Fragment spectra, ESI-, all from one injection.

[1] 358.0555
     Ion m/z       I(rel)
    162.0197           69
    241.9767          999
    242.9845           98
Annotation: Reads as inorganic or metal-containing ion. Energy setting: 25.

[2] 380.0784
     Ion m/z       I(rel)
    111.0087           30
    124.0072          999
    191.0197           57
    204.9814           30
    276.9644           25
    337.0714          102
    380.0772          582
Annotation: Tentatively O=c1[nH]c(=O)n(C2OC(CO)C(O)C2O)cc1CNCCS(=O)(=O)O (C12H19N3O9S, [M-H]-). Energy setting: 25.
Ranked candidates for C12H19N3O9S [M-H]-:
- O=c1[nH]c(=O)n(C2OC(CO)C(O)C2O)cc1CNCCS(=O)(=O)O: 60%
- not listed: 40%
Annotated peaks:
- m/z 380.0772 C12H18N3O9S- (precursor)
- m/z 337.0714 C11H17N2O8S- loss of HNCO
- m/z 191.0197 C6H7O7-
- m/z 124.0072 C2H6NO3S-

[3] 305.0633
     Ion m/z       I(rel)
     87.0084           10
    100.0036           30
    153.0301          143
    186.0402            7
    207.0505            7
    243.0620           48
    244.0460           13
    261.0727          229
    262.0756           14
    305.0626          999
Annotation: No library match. Candidate ion formulas, none certain: C10H13N2O9- 0.87. Top candidate: [M-H]- of C10H14N2O9. If C10H13N2O9-: fragments: 261.0727 C9H13N2O7-, 244.0460 C9H10NO7-, 243.0620 C9H11N2O6-, 153.0301 C6H5N2O3-, 100.0036 C3H2NO3-, 87.0084 C3H3O3-. Neutral losses: CO2 to 261.0727. Energy setting: 10.

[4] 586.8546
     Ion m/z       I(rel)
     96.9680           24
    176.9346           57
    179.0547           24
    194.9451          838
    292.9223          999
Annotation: Reads as inorganic or metal-containing ion. Energy setting: 20.

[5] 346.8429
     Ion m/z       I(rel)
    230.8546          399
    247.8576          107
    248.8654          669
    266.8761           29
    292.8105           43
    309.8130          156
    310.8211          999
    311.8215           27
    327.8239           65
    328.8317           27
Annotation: Reads as inorganic or metal-containing ion. Energy setting: 30.

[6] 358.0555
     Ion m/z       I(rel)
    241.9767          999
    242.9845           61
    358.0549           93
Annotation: Reads as inorganic or metal-containing ion. Energy setting: 20.

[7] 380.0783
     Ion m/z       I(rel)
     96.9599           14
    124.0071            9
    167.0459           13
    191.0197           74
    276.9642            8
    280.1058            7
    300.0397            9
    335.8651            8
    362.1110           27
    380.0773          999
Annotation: Ion formula probably C12H18N3O9S-. Energy setting: 10.
Ranked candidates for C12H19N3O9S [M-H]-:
- O=c1[nH]c(=O)n(C2OC(CO)C(O)C2O)cc1CNCCS(=O)(=O)O: 31%
- not listed: 69%
Annotated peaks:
- m/z 380.0773 C12H18N3O9S- (precursor)
- m/z 300.0397 C8H14NO9S- loss of C4H4N2
- m/z 280.1058 C10H18NO8- loss of C2N2OS
- m/z 191.0197 C6H7O7-
- m/z 167.0459 C7H7N2O3-
- m/z 124.0071 C2H6NO3S-
- m/z 96.9599 HO4S-

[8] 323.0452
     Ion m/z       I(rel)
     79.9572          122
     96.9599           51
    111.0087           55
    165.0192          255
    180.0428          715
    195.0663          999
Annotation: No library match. Candidate ion formulas, none certain: C11H15O9S- 0.67. Top candidate: [M-H]- of C11H16O9S. If C11H15O9S-: assigned ions: 195.0663 C10H11O4-, 165.0192 C8H5O4-, 111.0087 C5H3O3-, 96.9599 HO4S-. Energy setting: 40.

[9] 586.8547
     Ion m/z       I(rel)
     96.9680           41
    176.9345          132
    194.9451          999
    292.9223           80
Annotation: Reads as inorganic or metal-containing ion. Energy setting: 30.

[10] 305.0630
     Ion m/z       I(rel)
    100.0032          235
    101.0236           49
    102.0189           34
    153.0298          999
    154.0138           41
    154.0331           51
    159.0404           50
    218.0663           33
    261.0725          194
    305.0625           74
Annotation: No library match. Candidate ion formulas, none certain: C10H13N2O9- 0.52. Top candidate: [M-H]- of C10H14N2O9. If C10H13N2O9-: main product ions: 261.0725 C9H13N2O7-, 159.0404 C5H7N2O4-, 154.0138 C6H4NO4-, 153.0298 C6H5N2O3-, 101.0236 C4H5O3-, 100.0032 C3H2NO3-. Neutral losses: CO2 to 261.0725. Energy setting: 25.

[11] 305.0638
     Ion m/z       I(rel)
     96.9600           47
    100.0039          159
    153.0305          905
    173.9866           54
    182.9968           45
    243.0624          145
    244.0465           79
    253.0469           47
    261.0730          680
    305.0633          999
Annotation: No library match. Candidate ion formulas, none certain: C10H13N2O9- 0.75; C11H17N2O4S2- 0.19. Top candidate: [M-H]- of C10H14N2O9. If C10H13N2O9-: peaks explained: 261.0730 C9H13N2O7-, 244.0465 C9H10NO7-, 243.0624 C9H11N2O6-, 153.0305 C6H5N2O3-, 100.0039 C3H2NO3-. Neutral losses: CO2 to 261.0730. Energy setting: 15.

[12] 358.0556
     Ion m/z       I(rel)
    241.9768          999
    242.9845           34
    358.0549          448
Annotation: Reads as inorganic or metal-containing ion. Energy setting: 15.

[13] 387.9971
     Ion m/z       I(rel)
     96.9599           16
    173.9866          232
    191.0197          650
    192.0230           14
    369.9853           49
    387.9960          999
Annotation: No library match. Candidate ion formulas, none certain: C13H15BrN3O4S- 0.40. Energy setting: 10.

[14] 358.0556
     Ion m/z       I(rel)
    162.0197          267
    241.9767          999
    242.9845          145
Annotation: Reads as inorganic or metal-containing ion. Energy setting: 30.

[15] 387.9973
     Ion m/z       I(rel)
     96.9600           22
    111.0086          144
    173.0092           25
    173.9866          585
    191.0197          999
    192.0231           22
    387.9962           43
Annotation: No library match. Candidate ion formulas, none certain: C13H10NO11S- 0.08. Fragments with one fitting formula: 111.0086 C5H3O3-. Energy setting: 20.

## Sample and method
Source given for the study: Homo sapiens
Data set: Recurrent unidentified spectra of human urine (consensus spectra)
